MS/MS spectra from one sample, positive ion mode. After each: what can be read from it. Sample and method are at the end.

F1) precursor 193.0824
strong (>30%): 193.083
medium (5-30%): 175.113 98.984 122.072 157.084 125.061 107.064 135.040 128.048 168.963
The ion is C9H14NaO3+. This ion alone may not settle the call. RT = 2.0 min

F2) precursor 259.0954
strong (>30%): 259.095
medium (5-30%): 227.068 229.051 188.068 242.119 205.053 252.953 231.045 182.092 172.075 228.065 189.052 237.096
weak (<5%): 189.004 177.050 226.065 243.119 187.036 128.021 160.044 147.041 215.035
The ion is C15H15O4+. This scan alone may not settle the call. RT = 2.0 min

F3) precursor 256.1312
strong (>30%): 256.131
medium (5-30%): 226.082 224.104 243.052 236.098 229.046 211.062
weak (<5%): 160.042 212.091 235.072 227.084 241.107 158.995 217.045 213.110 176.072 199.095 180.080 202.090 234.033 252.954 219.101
The ion is C16H18NO2+. This scan alone may not settle the call. RT = 1.9 min

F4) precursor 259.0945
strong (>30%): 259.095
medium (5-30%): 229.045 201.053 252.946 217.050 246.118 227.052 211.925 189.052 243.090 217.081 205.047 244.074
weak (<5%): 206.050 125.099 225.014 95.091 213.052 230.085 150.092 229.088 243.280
The ion is C15H15O4+. This scan alone may not settle the call. RT = 2.0 min

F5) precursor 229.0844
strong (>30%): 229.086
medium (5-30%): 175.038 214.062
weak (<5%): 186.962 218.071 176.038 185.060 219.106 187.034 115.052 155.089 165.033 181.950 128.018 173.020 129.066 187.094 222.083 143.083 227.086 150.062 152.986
The ion is C14H13O3+. This scan alone may not settle the call. RT = 2.3 min

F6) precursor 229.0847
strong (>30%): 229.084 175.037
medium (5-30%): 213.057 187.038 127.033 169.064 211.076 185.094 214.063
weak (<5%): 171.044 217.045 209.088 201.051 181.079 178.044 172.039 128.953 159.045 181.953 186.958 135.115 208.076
Tentative composition C14H13O3+. RT = 2.0 min

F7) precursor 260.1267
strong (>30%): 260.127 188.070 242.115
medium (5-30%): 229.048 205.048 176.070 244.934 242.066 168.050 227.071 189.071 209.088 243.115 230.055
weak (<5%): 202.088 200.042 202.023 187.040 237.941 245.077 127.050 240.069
Tentative composition C15H18NO3+. RT = 2.3 min.
Fragment ions: 260.127: C15H18NO3+ (precursor) | 242.115: C15H16NO2+ | 188.070: C11H10NO2+ | 176.070: C10H10NO2+

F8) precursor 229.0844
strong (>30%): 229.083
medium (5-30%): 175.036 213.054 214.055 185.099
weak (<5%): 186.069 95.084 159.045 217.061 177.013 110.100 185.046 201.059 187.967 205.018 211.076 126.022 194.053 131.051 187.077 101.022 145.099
The ion is C14H13O3+. This scan alone may not settle the call. RT = 2.0 min

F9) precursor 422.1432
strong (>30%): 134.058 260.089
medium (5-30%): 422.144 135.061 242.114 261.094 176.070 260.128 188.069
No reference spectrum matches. Formula candidates: C20H24NO9+ (score 0.52, explains 92%). The first would be C20H20O9 as [M+NH4]+. If C20H24NO9+: fragment formulas: 260.128 C15H18NO3+, 260.089 C14H14NO4+, 242.114 C15H16NO2+, 188.069 C11H10NO2+, 176.070 C10H10NO2+. Losses from the precursor: C6H10O5 to 260.089. RT = 2.2 min

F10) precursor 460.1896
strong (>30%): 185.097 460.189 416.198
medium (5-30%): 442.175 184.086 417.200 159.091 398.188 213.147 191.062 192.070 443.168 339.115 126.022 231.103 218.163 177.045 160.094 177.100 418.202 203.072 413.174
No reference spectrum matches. Formula candidates: C23H30N3O5S+ (score 0.46, explains 84%). Losses from the precursor: H2O to 442.175, CO2 to 416.198. RT = 2.1 min

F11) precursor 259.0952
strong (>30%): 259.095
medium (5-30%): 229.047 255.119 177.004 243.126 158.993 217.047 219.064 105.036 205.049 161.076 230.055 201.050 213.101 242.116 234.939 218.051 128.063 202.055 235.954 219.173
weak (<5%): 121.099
The ion is C15H15O4+. This scan alone may not settle the call. RT = 2.3 min

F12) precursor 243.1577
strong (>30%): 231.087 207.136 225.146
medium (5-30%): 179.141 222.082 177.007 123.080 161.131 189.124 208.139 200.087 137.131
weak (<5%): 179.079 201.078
Likely formula C13H22O4 ([M+H]+, ion C13H23O4+). Some main peaks are unassigned, so the spectrum may be mixed. RT = 2.2 min

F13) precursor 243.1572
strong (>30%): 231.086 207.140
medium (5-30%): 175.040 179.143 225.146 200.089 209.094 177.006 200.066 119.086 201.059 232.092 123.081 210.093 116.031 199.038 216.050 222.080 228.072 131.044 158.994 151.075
The ion is C13H23O4+. This scan alone may not settle the call. Some main peaks are unassigned, so the spectrum may be mixed. RT = 2.3 min

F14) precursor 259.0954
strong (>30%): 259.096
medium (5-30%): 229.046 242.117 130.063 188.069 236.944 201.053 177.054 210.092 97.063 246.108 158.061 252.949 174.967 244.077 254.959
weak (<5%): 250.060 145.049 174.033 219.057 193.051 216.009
Tentative composition C15H15O4+. RT = 2.0 min

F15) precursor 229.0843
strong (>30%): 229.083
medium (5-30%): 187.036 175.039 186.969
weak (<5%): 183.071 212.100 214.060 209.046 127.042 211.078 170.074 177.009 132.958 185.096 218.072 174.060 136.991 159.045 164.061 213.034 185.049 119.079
The ion is C14H13O3+. This scan alone may not settle the call. RT = 2.3 min

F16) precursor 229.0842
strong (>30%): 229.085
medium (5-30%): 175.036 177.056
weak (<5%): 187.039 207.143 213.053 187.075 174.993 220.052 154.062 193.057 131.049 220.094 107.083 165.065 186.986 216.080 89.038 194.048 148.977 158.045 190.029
The ion is C14H13O3+. This scan alone may not settle the call. RT = 2.1 min

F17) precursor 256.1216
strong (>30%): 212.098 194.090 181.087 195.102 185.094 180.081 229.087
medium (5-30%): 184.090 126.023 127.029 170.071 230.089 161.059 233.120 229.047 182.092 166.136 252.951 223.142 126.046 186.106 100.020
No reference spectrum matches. No confident formula. Losses from the precursor: C2H5NO2 to 181.087. RT = 2.3 min

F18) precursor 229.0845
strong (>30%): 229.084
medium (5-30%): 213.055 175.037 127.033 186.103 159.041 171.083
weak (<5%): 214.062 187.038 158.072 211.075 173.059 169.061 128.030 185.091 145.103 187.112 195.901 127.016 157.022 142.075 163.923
The ion is C14H13O3+. This scan alone may not settle the call. RT = 2.1 min

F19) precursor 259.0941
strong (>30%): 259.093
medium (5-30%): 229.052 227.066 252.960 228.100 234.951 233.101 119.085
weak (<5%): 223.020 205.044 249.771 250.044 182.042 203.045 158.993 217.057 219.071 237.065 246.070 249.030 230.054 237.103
The ion is C15H15O4+. This scan alone may not settle the call. RT = 2.0 min

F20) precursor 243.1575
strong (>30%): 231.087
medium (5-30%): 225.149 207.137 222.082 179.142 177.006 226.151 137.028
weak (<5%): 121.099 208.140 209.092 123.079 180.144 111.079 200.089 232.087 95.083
Likely formula C13H22O4 ([M+H]+, ion C13H23O4+). Some main peaks are unassigned, so the spectrum may be mixed. RT = 2.3 min

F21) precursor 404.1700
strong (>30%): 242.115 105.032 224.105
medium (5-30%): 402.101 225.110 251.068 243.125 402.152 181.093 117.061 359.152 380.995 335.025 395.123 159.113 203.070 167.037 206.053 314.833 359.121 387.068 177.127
Likely formula C21H25NO7 ([M+H]+, ion C21H26NO7+). RT = 2.4 min.
Possible structures for C21H25NO7 [M+H]+ (probability): O=C(NCC(OC1OC(CO)C(O)C(O)C1O)c1ccccc1)c1ccccc1, p=9% | O=C(NCCc1ccc(OC2OC(CO)C(O)C(O)C2O)cc1)c1ccccc1 (in silico), p=5% | Cc1c(NC(=O)c2ccccc2)ccc(OC2OC(CO)C(O)C(O)C2O)c1C, p=3% | other, p=83%
Fragment ions: 242.115: C15H16NO2+ | 224.105: C15H14NO+ | 203.070: C12H11O3+ | 177.127: C12H17O+ | 105.032: C7H5O+

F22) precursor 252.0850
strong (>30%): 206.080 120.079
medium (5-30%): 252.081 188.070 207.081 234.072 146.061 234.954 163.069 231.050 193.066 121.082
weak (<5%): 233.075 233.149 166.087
Likely formula C12H13NO5 ([M+H]+, ion C12H14NO5+). This scan alone may not settle the call. RT = 2.0 min.
Possible structures for C12H13NO5 [M+H]+ (probability): n-carboxyacetyl-d-phenylalanine, O=C(O)CC(=O)NC(Cc1ccccc1)C(=O)O, p=31% | other, p=69%
Fragment ions: 206.080: C11H12NO3+ | 188.070: C11H10NO2+ | 120.079: C8H10N+

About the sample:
Organism: Citrus sinensis
Instrument: maXis 4G
Preparation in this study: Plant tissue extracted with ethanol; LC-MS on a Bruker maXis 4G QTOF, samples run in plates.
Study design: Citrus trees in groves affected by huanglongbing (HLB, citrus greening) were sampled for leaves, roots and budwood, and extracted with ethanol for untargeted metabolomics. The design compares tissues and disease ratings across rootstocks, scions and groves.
Genotype: rootstock: Cleopatra Mandarin
Hlb disease rating: 3
Strain: Temple
Material: Leaf
Data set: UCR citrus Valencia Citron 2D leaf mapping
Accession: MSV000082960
